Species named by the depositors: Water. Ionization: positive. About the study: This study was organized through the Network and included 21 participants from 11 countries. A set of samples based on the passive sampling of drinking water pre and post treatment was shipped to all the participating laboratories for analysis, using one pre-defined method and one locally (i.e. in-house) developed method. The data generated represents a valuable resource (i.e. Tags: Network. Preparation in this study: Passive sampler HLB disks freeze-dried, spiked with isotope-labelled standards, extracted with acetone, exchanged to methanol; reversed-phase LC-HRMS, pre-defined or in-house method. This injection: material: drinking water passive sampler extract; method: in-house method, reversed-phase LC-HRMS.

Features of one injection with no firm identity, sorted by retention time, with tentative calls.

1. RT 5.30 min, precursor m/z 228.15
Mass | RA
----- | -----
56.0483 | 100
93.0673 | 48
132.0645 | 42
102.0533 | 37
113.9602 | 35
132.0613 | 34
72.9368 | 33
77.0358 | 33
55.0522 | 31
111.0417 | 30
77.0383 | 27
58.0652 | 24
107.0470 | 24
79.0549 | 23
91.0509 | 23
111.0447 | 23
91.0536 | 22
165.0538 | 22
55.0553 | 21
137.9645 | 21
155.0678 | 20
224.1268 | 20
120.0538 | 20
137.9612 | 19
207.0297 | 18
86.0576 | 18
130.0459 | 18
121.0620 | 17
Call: Low-mass fragments fit 77.0383 C6H5+, 58.0652 C3H8N+.

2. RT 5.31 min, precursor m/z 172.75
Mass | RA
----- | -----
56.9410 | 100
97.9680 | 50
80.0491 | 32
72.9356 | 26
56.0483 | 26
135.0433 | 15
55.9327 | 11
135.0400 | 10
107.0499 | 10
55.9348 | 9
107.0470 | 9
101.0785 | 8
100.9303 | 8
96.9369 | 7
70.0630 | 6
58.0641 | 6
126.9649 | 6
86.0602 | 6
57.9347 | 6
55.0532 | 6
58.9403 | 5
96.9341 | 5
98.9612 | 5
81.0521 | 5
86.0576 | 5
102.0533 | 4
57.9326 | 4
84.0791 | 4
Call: Likely inorganic or metal-containing ion. This scan alone may not settle the call. Confidence 0.78.

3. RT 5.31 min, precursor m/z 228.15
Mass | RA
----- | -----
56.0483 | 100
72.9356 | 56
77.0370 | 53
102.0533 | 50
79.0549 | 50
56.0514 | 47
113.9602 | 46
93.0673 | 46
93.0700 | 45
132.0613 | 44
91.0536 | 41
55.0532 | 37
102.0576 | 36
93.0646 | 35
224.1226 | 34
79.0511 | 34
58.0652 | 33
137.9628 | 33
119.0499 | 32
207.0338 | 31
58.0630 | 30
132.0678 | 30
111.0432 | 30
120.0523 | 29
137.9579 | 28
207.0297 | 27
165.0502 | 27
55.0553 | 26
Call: Low-mass fragments fit 93.0700 C7H9+, 58.0652 C3H8N+.

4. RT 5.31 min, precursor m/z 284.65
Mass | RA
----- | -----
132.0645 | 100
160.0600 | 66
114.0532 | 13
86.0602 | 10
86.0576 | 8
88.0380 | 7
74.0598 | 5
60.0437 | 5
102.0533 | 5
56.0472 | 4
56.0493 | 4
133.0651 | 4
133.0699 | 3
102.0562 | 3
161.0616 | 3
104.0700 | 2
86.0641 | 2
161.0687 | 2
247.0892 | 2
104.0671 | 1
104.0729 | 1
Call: Low-mass fragments fit 74.0598 C3H8NO+.

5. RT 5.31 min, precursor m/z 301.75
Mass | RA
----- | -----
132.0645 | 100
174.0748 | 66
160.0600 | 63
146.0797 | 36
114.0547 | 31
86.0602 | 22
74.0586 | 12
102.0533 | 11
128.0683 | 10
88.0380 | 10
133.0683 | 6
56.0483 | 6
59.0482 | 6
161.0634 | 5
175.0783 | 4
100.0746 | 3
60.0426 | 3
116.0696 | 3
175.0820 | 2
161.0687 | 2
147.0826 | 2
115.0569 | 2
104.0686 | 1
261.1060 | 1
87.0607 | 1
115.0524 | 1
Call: Low-mass fragments fit 86.0602 C4H8NO+.

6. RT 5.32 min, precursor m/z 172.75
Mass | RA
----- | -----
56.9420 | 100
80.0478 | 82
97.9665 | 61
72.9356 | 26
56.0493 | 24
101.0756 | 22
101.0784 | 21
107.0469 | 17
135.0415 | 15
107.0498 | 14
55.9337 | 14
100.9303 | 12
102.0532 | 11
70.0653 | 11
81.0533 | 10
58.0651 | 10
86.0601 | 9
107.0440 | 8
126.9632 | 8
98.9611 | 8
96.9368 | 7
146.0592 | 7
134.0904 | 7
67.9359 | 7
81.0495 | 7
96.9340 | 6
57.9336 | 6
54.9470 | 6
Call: Likely inorganic or metal-containing ion. This scan alone may not settle the call. Confidence 0.78.

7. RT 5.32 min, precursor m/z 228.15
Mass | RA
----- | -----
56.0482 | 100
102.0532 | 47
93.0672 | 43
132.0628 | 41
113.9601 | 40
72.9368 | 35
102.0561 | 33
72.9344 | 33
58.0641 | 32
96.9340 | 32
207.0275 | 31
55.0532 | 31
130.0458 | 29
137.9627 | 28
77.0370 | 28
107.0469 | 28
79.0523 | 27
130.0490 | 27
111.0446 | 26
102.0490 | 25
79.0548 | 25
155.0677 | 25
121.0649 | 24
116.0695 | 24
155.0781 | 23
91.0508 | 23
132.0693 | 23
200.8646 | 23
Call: No confident match or formula.

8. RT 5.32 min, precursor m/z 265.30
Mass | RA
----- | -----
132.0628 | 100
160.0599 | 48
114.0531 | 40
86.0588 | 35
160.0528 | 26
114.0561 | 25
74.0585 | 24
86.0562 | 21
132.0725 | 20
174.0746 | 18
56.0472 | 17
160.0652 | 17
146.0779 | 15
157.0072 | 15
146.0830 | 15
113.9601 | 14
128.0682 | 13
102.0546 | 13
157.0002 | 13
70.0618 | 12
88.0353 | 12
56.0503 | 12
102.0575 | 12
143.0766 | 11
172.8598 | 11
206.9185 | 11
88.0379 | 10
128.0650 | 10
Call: No confident match or formula.

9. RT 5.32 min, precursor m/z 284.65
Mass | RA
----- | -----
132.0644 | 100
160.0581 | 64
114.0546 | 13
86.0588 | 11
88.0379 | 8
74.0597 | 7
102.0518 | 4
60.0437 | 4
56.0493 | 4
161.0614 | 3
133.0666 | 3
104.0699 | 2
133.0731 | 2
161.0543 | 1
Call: Low-mass fragments fit 74.0597 C3H8NO+.

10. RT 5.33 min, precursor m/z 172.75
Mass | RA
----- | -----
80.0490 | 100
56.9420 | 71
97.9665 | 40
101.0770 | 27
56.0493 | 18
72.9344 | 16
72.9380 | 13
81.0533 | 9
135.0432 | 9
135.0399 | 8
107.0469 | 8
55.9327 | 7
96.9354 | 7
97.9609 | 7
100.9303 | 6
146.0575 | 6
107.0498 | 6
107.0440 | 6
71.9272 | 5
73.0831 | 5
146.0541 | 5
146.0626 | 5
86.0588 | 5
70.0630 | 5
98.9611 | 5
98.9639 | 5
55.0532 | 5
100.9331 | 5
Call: Likely inorganic or metal-containing ion. This scan alone may not settle the call. Confidence 0.78.

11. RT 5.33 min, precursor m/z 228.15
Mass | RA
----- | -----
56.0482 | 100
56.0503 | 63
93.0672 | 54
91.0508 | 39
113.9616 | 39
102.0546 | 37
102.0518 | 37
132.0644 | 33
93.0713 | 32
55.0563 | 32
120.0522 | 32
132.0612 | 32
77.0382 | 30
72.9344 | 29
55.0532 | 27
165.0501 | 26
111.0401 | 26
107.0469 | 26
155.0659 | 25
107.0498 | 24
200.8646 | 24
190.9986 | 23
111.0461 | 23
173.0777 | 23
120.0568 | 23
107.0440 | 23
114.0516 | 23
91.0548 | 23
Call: Low-mass fragments fit 77.0382 C6H5+.

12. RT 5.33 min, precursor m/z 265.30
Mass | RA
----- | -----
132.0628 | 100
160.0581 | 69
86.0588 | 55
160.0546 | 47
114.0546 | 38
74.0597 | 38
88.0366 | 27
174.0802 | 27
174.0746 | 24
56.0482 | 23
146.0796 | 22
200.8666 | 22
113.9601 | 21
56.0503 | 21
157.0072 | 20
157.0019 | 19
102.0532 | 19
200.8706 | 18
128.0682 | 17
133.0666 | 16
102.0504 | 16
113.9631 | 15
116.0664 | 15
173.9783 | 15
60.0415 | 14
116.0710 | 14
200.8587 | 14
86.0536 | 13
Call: Unassigned.

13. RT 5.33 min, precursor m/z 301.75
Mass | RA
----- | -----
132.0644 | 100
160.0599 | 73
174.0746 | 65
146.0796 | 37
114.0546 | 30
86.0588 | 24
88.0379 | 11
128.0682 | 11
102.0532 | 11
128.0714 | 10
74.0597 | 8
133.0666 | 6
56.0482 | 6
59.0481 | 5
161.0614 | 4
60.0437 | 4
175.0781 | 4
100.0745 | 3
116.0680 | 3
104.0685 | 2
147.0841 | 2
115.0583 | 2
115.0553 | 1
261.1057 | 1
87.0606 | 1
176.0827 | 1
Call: Low-mass fragments fit 74.0597 C3H8NO+.

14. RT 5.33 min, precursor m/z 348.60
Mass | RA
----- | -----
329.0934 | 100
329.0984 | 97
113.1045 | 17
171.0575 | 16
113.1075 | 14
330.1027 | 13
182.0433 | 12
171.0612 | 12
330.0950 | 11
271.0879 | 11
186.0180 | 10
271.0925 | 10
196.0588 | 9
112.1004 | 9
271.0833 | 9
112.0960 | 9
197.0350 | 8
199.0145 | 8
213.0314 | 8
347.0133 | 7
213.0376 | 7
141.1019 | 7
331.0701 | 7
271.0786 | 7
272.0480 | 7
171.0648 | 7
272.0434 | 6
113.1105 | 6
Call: Low-mass fragments fit 141.1019 C7H13N2O+, 113.1075 C6H13N2+.

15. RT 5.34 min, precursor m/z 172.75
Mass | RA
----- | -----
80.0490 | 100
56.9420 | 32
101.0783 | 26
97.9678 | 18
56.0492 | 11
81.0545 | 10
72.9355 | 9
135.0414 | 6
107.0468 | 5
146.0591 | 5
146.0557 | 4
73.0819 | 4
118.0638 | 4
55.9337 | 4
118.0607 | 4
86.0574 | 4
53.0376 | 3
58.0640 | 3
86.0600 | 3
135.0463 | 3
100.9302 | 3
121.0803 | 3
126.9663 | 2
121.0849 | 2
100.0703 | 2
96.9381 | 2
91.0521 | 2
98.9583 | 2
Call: Likely inorganic or metal-containing ion. This scan alone may not settle the call. Confidence 0.78.

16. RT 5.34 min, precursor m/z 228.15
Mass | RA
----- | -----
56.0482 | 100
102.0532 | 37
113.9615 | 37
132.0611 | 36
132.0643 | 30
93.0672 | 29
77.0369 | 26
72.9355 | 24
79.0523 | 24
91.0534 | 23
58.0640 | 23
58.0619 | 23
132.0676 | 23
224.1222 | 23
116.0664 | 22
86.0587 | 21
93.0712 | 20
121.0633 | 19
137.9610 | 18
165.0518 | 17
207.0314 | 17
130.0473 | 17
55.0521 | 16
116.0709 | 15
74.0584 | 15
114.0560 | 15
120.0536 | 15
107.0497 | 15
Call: Unassigned.

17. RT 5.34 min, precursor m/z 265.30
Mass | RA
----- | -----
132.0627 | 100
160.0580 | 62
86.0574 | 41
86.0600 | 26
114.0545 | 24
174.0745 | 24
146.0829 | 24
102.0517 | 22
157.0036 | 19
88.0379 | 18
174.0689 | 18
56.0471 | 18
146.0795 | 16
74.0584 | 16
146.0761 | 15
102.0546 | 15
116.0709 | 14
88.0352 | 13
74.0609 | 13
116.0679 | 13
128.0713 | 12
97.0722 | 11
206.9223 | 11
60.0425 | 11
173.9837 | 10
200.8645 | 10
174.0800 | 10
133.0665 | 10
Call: No confident match or formula.

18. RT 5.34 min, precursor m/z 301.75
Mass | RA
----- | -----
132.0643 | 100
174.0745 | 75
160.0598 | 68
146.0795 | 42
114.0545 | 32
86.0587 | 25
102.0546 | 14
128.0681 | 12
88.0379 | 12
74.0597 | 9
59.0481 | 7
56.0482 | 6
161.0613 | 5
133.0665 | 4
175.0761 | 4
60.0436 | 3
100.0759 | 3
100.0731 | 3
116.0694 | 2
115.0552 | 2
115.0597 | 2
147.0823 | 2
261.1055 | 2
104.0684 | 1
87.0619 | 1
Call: Low-mass fragments fit 74.0597 C3H8NO+.

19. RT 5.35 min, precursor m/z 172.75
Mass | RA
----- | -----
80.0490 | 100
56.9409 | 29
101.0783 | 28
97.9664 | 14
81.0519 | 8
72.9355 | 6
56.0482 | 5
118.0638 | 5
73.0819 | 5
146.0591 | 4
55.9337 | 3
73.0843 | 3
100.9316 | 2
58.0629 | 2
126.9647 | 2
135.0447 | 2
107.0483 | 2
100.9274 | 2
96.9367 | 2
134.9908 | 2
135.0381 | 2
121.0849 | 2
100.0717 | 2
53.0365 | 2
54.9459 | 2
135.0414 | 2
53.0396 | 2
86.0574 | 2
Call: Likely inorganic or metal-containing ion. This scan alone may not settle the call. Confidence 0.78.
